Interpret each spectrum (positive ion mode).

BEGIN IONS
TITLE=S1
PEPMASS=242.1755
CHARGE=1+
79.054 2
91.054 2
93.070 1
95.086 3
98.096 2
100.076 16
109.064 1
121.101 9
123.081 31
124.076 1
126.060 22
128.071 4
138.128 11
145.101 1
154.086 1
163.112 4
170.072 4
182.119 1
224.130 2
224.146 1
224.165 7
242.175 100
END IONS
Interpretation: Best ion formula, uncertain: C13H24NO3+. Estimated probability 0.79. Retention 192 s.
Peak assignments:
242.175: C13H24NO3+ (precursor)
224.165: C13H22NO2+
163.112: C11H15O+
154.086: C8H12NO2+
145.101: C11H13+
138.128: C9H16N+
128.071: C6H10NO2+
124.076: C7H10NO+
123.081: C8H11O+
121.101: C9H13+
100.076: C5H10NO+
98.096: C6H12N+
95.086: C7H11+
93.070: C7H9+
91.054: C7H7+
79.054: C6H7+

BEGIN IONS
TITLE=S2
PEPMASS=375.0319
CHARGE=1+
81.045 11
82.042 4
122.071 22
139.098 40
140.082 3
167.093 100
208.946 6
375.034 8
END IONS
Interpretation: Tentative formulas, best first: C16H12ClN4O3S+ 0.10. Low-mass fragments fit 167.093 C7H11N4O+, 139.098 C6H11N4+, 122.071 C6H8N3+, 81.045 C4H5N2+. Retention 192 s.

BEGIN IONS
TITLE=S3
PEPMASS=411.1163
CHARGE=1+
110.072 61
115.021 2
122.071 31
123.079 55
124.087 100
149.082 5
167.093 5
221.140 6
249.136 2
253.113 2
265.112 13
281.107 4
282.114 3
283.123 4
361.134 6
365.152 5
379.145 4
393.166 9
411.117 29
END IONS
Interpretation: Tentative formulas, best first: C17H23N4O4S2+ 0.18. Low-mass fragments fit 167.093 C7H11N4O+, 124.087 C6H10N3+, 122.071 C6H8N3+, 110.072 C5H8N3+. Retention 194 s.

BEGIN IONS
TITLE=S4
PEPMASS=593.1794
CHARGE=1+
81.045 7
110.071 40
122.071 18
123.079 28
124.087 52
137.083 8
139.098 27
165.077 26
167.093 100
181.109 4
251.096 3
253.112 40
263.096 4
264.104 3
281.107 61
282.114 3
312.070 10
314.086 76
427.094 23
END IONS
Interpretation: Low-mass fragments fit 167.093 C7H11N4O+, 139.098 C6H11N4+, 137.083 C6H9N4+, 124.087 C6H10N3+, 122.071 C6H8N3+, 110.071 C5H8N3+, 81.045 C4H5N2+. Retention 191 s.

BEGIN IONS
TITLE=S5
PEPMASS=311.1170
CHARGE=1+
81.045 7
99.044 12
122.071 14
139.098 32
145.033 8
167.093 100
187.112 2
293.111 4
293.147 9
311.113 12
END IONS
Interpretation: Tentative formulas, best first: C13H19N4O3S+ 0.14. Low-mass fragments fit 167.093 C7H11N4O+, 139.098 C6H11N4+, 122.071 C6H8N3+, 99.044 C5H7O2+, 81.045 C4H5N2+. Retention 196 s.

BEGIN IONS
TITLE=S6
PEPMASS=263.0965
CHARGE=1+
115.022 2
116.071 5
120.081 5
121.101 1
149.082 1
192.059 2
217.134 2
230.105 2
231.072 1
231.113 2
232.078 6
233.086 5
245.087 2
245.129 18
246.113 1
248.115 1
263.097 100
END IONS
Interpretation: Best ion formula, uncertain: C12H15N4OS+. Retention 188 s.

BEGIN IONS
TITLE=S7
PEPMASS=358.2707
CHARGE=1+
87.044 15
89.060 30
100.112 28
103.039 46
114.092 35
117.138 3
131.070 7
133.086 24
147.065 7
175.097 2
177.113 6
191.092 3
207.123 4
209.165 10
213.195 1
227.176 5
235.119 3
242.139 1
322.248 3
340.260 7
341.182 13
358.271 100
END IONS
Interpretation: Tentatively 6-[6-(6-aminohexanoylamino)hexanoylamino]hexanoic acid, NCCCCCC(=O)NCCCCCC(=O)NCCCCCC(=O)O or a related isomer (C18H35N3O4, [M+H]+). Estimated probability 0.50. Retention 197 s.
Peak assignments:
358.271: C18H36N3O4+ (precursor)
340.260: C18H34N3O3+
322.248: C18H32N3O2+
227.176: C12H23N2O2+
209.165: C12H21N2O+
147.065: C6H11O4+
131.070: C6H11O3+
117.138: C6H17N2+
114.092: C6H12NO+
103.039: C4H7O3+
100.112: C6H14N+
87.044: C4H7O2+
Ranked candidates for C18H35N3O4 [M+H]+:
6-[6-(6-aminohexanoylamino)hexanoylamino]hexanoic acid, NCCCCCC(=O)NCCCCCC(=O)NCCCCCC(=O)O, p=27%
something else, p=73%

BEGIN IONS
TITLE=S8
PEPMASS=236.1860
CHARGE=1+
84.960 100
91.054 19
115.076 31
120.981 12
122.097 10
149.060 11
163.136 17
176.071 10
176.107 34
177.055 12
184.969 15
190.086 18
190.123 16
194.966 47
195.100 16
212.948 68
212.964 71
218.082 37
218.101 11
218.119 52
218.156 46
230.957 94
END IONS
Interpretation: Best ion formula, uncertain: C11H26NO4+. A better scan would help confirm this. Retention 188 s.

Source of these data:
Instrument: Q-Exactive
Study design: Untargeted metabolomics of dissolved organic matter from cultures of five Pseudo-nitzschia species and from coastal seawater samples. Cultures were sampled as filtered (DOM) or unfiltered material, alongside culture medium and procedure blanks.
Run type: medium control
Material: culture dissolved organic matter
Extract: filtered (DOM)
Study: Pseudonitzschia Metabolomes
